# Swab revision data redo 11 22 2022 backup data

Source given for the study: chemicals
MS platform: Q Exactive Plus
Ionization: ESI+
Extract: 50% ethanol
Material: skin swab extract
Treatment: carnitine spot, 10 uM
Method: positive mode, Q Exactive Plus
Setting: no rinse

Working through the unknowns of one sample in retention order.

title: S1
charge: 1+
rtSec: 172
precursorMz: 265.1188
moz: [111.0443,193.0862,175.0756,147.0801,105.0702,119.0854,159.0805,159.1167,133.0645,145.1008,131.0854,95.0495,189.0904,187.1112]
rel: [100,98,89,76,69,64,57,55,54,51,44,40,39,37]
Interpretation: The ion is C13H17N2O4+. Likely class: Carboxylic acids and derivatives. This scan alone may not settle the call. Estimated probability 0.98.
Assigned peaks: 193.0862 C11H13O3+ (loss of C2H4N2O) | 189.0904 C12H13O2+ (loss of CH4N2O2) | 175.0756 C11H11O2+ (loss of C2H6N2O2) | 159.1167 C12H15+ (loss of CH2N2O4) | 159.0805 C11H11O+ (loss of C2H6N2O3) | 147.0801 C10H11O+ (loss of C3H6N2O3) | 145.1008 C11H13+ (loss of C2H4N2O4) | 133.0645 C9H9O+ (loss of C4H8N2O3) | 131.0854 C10H11+ (loss of C3H6N2O4) | 119.0854 C9H11+ (loss of C4H6N2O4) | 111.0443 C6H7O2+ (loss of C7H10N2O2) | 105.0702 C8H9+ (loss of C5H8N2O4) | 95.0495 C6H7O+ (loss of C7H10N2O3)

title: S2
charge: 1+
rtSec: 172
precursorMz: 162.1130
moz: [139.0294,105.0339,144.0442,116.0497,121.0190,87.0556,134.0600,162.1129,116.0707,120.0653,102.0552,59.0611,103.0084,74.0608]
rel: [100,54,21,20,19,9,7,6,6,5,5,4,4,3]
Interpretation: Tentative composition C7H16NO3+.

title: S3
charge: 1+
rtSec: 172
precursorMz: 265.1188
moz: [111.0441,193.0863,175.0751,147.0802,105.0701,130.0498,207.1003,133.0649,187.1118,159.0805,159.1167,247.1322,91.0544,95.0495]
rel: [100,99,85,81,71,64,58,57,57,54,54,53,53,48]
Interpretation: The ion is C13H17N2O4+. Likely class: Carboxylic acids and derivatives. This scan alone may not settle the call. Estimated probability 0.98.
Assigned peaks: 207.1003 C12H15O3+ (loss of CH2N2O) | 193.0863 C11H13O3+ (loss of C2H4N2O) | 175.0751 C11H11O2+ (loss of C2H6N2O2) | 159.1167 C12H15+ (loss of CH2N2O4) | 159.0805 C11H11O+ (loss of C2H6N2O3) | 147.0802 C10H11O+ (loss of C3H6N2O3) | 133.0649 C9H9O+ (loss of C4H8N2O3) | 130.0498 C5H8NO3+ (loss of C8H9NO) | 111.0441 C6H7O2+ (loss of C7H10N2O2) | 105.0701 C8H9+ (loss of C5H8N2O4) | 95.0495 C6H7O+ (loss of C7H10N2O3) | 91.0544 C7H7+ (loss of C6H10N2O4)

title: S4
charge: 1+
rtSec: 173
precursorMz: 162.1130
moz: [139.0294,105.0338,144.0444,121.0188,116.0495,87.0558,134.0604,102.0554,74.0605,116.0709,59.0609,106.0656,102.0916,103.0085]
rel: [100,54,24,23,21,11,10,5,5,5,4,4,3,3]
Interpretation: Tentative composition C7H16NO3+.

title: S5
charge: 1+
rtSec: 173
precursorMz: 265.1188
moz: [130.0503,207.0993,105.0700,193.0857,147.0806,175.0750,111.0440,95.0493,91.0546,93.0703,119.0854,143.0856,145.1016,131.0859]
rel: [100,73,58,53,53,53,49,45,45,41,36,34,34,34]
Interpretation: Tentative composition C13H17N2O4+. Estimated probability 0.76.
Assigned peaks: 193.0857 C11H13O3+ (loss of C2H4N2O) | 175.0750 C11H11O2+ (loss of C2H6N2O2) | 147.0806 C10H11O+ (loss of C3H6N2O3) | 145.1016 C11H13+ (loss of C2H4N2O4) | 143.0856 C11H11+ (loss of C2H6N2O4) | 131.0859 C10H11+ (loss of C3H6N2O4) | 130.0503 C5H8NO3+ (loss of C8H9NO) | 119.0854 C9H11+ (loss of C4H6N2O4) | 111.0440 C6H7O2+ (loss of C7H10N2O2) | 105.0700 C8H9+ (loss of C5H8N2O4) | 95.0493 C6H7O+ (loss of C7H10N2O3) | 93.0703 C7H9+ (loss of C6H8N2O4) | 91.0546 C7H7+ (loss of C6H10N2O4)
Candidates for C13H16N2O4 [M+H]+, with the chance of each: Phenylacetylglutamine, NC(=O)CCC(NC(=O)Cc1ccccc1)C(=O)O: 0.11 | none of these: 0.89

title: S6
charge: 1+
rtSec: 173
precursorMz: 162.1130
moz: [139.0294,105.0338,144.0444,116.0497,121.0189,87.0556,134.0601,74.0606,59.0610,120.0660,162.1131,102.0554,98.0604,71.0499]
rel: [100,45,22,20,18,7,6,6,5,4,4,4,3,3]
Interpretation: Tentative composition C7H16NO3+. Another ion of the same compound would help confirm this.

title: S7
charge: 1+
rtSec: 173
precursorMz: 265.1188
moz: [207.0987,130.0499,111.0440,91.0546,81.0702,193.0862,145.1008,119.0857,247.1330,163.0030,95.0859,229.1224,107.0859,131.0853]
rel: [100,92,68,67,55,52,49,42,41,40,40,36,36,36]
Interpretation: The ion is C13H17N2O4+. Likely class: Carboxylic acids and derivatives. This scan alone may not settle the call. Estimated probability 0.98.
Assigned peaks: 193.0862 C11H13O3+ (loss of C2H4N2O) | 145.1008 C11H13+ (loss of C2H4N2O4) | 131.0853 C10H11+ (loss of C3H6N2O4) | 130.0499 C5H8NO3+ (loss of C8H9NO) | 119.0857 C9H11+ (loss of C4H6N2O4) | 111.0440 C6H7O2+ (loss of C7H10N2O2) | 107.0859 C8H11+ (loss of C5H6N2O4) | 95.0859 C7H11+ (loss of C6H6N2O4) | 91.0546 C7H7+ (loss of C6H10N2O4) | 81.0702 C6H9+ (loss of C7H8N2O4)

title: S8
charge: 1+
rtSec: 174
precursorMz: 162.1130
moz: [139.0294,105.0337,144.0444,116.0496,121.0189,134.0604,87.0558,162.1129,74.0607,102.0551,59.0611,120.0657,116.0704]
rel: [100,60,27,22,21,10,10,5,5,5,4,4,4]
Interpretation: Tentative composition C7H16NO3+. Another ion of the same compound would help confirm this.
